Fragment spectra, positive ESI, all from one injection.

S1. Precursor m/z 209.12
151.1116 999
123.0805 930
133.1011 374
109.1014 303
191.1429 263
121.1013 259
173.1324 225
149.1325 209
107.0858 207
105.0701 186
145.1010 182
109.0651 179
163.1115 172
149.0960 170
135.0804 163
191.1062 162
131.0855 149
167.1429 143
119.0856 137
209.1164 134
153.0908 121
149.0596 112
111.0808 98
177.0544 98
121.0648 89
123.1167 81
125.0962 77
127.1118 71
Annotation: No confident match or formula. RT 2.4 min.

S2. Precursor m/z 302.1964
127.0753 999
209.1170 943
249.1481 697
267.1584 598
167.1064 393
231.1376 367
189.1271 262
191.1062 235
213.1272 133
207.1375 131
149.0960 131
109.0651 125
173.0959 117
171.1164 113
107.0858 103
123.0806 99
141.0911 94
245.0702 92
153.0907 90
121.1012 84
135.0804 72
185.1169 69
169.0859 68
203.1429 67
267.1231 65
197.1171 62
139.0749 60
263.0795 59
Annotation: By mass alone: 141.0911 C8H13O2+, 127.0753 C7H11O2+, 123.0806 C8H11O+, 109.0651 C7H9O+, 107.0858 C8H11+. RT 2.4 min.

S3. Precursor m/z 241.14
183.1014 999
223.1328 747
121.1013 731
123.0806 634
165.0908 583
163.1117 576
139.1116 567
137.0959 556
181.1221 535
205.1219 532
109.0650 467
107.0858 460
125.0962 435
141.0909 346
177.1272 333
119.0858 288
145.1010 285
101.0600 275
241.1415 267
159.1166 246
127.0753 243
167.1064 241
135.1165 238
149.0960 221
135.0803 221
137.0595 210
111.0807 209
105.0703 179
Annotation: By mass alone: 101.0600 C5H9O2+. RT 2.4 min.

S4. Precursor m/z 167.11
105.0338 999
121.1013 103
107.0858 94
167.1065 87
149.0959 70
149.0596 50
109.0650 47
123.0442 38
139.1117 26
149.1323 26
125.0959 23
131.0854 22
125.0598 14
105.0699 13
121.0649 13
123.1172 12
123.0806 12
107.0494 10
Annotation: No annotation. RT 2.4 min.

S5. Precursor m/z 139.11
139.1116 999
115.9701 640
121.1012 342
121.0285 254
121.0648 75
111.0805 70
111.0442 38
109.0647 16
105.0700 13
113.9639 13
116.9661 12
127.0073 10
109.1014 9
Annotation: By mass alone: 111.0805 C7H11O+. RT 2.4 min.

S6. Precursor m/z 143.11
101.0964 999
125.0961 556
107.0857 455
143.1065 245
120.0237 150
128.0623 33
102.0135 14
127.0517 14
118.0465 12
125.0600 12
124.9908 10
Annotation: No annotation. RT 2.4 min.

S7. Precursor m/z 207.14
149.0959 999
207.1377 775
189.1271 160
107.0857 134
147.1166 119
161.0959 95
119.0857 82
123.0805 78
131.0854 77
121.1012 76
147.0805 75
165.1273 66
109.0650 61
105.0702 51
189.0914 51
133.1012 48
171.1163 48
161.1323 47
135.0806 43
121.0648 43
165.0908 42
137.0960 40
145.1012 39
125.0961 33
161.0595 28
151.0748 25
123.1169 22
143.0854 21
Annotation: By mass alone: 123.0805 C8H11O+, 119.0857 C9H11+, 109.0650 C7H9O+, 107.0857 C8H11+, 105.0702 C8H9+. RT 2.4 min.

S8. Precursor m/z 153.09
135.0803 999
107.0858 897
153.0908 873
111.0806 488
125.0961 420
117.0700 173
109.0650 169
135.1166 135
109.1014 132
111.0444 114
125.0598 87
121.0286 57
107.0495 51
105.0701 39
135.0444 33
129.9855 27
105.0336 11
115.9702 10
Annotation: By mass alone: 135.0803 C9H11O+, 125.0961 C8H13O+, 125.0598 C7H9O2+, 111.0806 C7H11O+, 111.0444 C6H7O2+, 109.1014 C8H13+, 109.0650 C7H9O+, 107.0858 C8H11+, 107.0495 C7H7O+. RT 2.4 min.

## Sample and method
Listed for the study as a whole: Homo sapiens, Felis catus
MS platform: qExactive
Method: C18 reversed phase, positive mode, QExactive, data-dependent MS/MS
Extract: 70% methanol swab extract
Title: Fermentation Festival Samples GNPS
Keywords: Fermentation
MassIVE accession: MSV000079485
